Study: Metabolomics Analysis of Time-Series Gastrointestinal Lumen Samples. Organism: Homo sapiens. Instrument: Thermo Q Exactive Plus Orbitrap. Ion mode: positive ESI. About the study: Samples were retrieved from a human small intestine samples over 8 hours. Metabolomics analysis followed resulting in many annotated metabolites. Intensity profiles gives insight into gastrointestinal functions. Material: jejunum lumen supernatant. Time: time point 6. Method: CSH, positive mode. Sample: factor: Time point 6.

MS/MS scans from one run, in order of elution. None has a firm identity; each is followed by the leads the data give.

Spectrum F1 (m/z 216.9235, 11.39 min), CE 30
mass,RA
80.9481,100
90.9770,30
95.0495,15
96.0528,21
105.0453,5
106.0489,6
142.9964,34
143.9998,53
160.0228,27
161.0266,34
Likely salt cluster ion: C2O2ClF3Na3+. Confidence 0.97. The spectrum may be mixed.

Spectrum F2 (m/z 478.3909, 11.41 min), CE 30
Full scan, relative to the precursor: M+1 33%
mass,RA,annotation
88.1124,100,C5H14N+
Tentative composition C29H52NO4+. Confidence 0.81.

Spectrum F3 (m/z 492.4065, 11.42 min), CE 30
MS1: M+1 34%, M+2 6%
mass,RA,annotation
85.1015,7,C6H13+
102.1281,100,
Tentative composition C30H54NO4+. Confidence 0.81.

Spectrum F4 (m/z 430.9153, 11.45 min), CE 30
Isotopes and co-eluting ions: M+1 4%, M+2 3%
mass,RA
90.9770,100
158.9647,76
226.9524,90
Likely salt cluster ion: C6H6O12Na7+. Confidence 0.84.

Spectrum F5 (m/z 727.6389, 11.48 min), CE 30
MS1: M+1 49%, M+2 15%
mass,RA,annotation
109.1016,2,C8H13+
118.0196,1,
158.0755,1,
161.1329,2,C12H17+
200.9473,2,
303.7614,1,
355.2063,1,
361.3084,23,C22H42NaO2+
367.3371,2,C27H43+
727.6388,100,C49H84NaO2+ precursor
Tentatively the lipid CE 22:2 (C49H84O2, [M+Na]+). This ion alone may not settle the call. Confidence 0.89.

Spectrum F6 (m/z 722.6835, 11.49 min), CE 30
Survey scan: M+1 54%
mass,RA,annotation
81.0700,22,C6H9+
95.0855,24,C7H11+
109.1016,23,C8H13+
123.1172,10,C9H15+
133.1005,9,
135.1172,22,C10H15+
147.1170,23,C11H15+
149.1332,7,C11H17+
161.1325,30,C12H17+
175.1488,9,C13H19+
243.2124,9,C18H27+
257.2280,9,C19H29+
285.2596,10,C21H33+
367.3373,100,C27H43+
Tentatively the lipid CE 22:2 (C49H84O2, [M+NH4]+). Confidence 0.93.

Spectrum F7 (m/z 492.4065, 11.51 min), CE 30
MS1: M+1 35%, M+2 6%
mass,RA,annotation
85.1015,6,C6H13+
102.1281,100,C6H16N+
Tentative composition C30H54NO4+. Confidence 0.64.

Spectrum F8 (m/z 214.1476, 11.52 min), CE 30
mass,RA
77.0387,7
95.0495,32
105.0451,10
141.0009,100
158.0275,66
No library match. No confident formula. The spectrum may be mixed.

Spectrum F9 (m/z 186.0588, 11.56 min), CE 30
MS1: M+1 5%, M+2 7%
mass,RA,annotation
93.0576,1,C6H7N+•
106.0655,6,C7H8N+ (CH4O2S lost)
168.0483,2,C8H10NOS+ (H2O lost)
186.0588,100,C8H12NO2S+ precursor
Tentative composition C8H12NO2S+. The call may need more than this one scan. Confidence 0.78.

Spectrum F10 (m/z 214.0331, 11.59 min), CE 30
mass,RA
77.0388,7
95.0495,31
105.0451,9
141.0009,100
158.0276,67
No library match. No confident formula. The spectrum may be mixed.

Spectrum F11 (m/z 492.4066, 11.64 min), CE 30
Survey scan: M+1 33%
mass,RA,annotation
85.1015,7,C6H13+
102.1281,100,C6H16N+
Tentative composition C30H54NO4+. Confidence 0.69.

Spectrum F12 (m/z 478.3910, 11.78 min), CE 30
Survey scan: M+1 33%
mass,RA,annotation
88.1124,100,C5H14N+
Tentative composition C29H52NO4+. Confidence 0.81.

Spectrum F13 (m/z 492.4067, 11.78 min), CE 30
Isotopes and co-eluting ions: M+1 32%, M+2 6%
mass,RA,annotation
85.1015,7,C6H13+
102.1281,100,C6H16N+
Tentative composition C30H54NO4+. Confidence 0.69.

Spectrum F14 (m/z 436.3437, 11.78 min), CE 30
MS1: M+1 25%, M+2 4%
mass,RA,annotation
71.0858,16,C5H11+
149.0239,100,C8H5O3+
167.0345,25,C8H7O4+
C26H46NO4+; most likely C26H42O4 as [M+NH4]+. No structure assigned. Likely class: Benzene and substituted derivatives. Confidence 0.93.
Chance of each structure for C26H42O4 [M+NH4]+: 0.11 Dinonyl phthalate, CCCCCCCCCOC(=O)c1ccccc1C(=O)OCCCCCCCCC; 0.05 Octyl decyl phthalate, CCCCCCCCCCOC(=O)c1ccccc1C(=O)OCCCCCCCC; 0.04 1-O-heptyl 2-O-undecyl benzene-1,2-dicarboxylate, CCCCCCCCCCCOC(=O)c1ccccc1C(=O)OCCCCCCC; 0.03 bis(2-ethylheptyl) benzene-1,2-dicarboxylate, CCCCCC(CC)COC(=O)c1ccccc1C(=O)OCC(CC)CCCCC; 0.77 other

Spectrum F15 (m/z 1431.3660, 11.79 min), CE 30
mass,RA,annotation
81.0702,11,C6H9+
83.0858,6,C6H11+
95.0859,12,C7H11+
109.1016,12,C8H13+
121.1015,6,C9H13+
123.1172,5,C9H15+
135.1173,15,C10H15+
147.1174,22,C11H15+
149.1332,8,C11H17+
161.1331,19,C12H17+
175.1489,9,C13H19+
243.2120,7,C18H27+
369.3531,100,C27H45+
370.3564,39,
Tentatively the lipid CE 22:1 (C49H86O2, [2M+NH4]+). This ion alone may not settle the call. Confidence 0.66.

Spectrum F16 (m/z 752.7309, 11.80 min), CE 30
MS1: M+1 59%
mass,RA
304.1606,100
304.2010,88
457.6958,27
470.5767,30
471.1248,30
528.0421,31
Tentative composition C51H94NO2+. A better scan would help confirm this. Much of the strong signal is not assigned to this ion.

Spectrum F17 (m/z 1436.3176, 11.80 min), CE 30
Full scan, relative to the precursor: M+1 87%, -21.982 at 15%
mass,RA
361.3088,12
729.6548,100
Tentative composition C98H172NaO4+. This ion alone may not settle the call. Much of the strong signal is not assigned to this ion.

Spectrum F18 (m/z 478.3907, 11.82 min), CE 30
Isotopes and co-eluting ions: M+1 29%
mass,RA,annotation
88.1124,100,C5H14N+
Tentative composition C29H52NO4+. Likely class: Steroids and steroid derivatives. A better scan would help confirm this. Confidence 0.89.

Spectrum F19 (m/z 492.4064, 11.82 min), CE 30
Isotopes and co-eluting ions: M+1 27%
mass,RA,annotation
102.1281,100,C6H16N+
[M+H]+ of C30H53NO4; best candidate, uncertain: CCCCCCNC(=O)CCC(C)C1CCC2C3C(O)CC4CC(O)CCC4(C)C3CC(O)C12C. Confidence 0.51.
Chance of each structure for C30H53NO4 [M+H]+: 0.51 CCCCCCNC(=O)CCC(C)C1CCC2C3C(O)CC4CC(O)CCC4(C)C3CC(O)C12C; 0.04 CCCCCCNC(=O)CCC(C)C1CCC2C3C(O)C(O)C4CC(O)CCC4(C)C3CCC12C (in silico); 0.45 other

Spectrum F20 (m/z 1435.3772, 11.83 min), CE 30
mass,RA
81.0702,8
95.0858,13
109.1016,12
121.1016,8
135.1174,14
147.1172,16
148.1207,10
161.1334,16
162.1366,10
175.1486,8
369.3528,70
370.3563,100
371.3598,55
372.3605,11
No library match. No confident formula. Low-mass fragments fit 161.1334 C12H17+, 147.1172 C11H15+, 135.1174 C10H15+, 121.1016 C9H13+, 109.1016 C8H13+, 95.0858 C7H11+, 81.0702 C6H9+.

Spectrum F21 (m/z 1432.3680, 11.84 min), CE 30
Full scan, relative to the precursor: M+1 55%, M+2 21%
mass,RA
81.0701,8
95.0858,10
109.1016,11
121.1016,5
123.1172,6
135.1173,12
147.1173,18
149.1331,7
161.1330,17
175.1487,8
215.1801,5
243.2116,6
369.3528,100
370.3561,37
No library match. No confident formula. Low-mass fragments fit 161.1330 C12H17+, 149.1331 C11H17+, 147.1173 C11H15+, 135.1173 C10H15+, 123.1172 C9H15+, 121.1016 C9H13+, 109.1016 C8H13+, 95.0858 C7H11+, 81.0701 C6H9+.

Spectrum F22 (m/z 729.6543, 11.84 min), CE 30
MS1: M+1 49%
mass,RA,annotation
81.0694,4,C6H9+
81.0753,1,
95.0858,3,C7H11+
107.0857,1,C8H11+
109.1017,2,C8H13+
121.1014,1,C9H13+
135.1170,2,C10H15+
147.1174,3,C11H15+
149.1329,1,C11H17+
161.1329,3,C12H17+
175.1485,1,C13H19+
361.3088,26,C22H42NaO2+
369.3527,5,C27H45+
729.6544,100,C49H86NaO2+ precursor
Tentatively the lipid CE 22:1 (C49H86O2, [M+Na]+). Confidence 0.69.

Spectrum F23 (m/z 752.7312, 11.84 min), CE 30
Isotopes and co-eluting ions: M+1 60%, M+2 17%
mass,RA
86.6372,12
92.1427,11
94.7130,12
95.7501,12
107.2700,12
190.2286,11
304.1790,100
Tentative composition C51H94NO2+. A better scan would help confirm this. Much of the strong signal is not assigned to this ion.

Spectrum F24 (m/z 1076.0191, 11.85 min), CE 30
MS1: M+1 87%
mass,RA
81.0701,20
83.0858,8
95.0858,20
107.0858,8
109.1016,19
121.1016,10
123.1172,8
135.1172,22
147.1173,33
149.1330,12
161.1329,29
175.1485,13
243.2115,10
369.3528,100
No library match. No confident formula. Low-mass fragments fit 161.1329 C12H17+, 149.1330 C11H17+, 147.1173 C11H15+, 135.1172 C10H15+, 123.1172 C9H15+, 121.1016 C9H13+, 109.1016 C8H13+, 107.0858 C8H11+, 95.0858 C7H11+, 83.0858 C6H11+, 81.0701 C6H9+.

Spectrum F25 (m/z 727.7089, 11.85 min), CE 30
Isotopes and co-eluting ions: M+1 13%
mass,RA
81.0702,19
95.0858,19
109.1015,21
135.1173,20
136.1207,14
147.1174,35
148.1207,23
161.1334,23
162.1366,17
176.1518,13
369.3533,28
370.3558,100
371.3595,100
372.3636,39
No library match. No confident formula. Low-mass fragments fit 161.1334 C12H17+, 147.1174 C11H15+, 135.1173 C10H15+, 109.1015 C8H13+, 95.0858 C7H11+, 81.0702 C6H9+.

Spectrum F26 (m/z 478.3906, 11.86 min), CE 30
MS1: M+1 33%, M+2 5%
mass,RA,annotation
88.1124,100,C5H14N+
The ion is C29H52NO4+. Likely class: Steroids and steroid derivatives. A better scan would help confirm this. Confidence 0.91.

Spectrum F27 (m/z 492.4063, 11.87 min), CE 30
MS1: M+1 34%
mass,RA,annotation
102.1281,100,C6H16N+
[M+H]+ of C30H53NO4; best candidate, uncertain: CCCCCCNC(=O)CCC(C)C1CCC2C3C(O)CC4CC(O)CCC4(C)C3CC(O)C12C. Confidence 0.51.
Chance of each structure for C30H53NO4 [M+H]+: 0.51 CCCCCCNC(=O)CCC(C)C1CCC2C3C(O)CC4CC(O)CCC4(C)C3CC(O)C12C; 0.04 CCCCCCNC(=O)CCC(C)C1CCC2C3C(O)C(O)C4CC(O)CCC4(C)C3CCC12C (in silico); 0.45 other

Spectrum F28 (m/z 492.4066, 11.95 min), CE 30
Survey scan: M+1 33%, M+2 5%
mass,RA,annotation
85.1014,7,C6H13+
102.1281,100,C6H16N+
Tentative composition C30H54NO4+. Confidence 0.69.

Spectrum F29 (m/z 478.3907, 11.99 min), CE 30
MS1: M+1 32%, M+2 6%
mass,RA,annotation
88.1123,100,C5H14N+
The ion is C29H52NO4+. Likely class: Steroids and steroid derivatives. A better scan would help confirm this. Confidence 0.91.
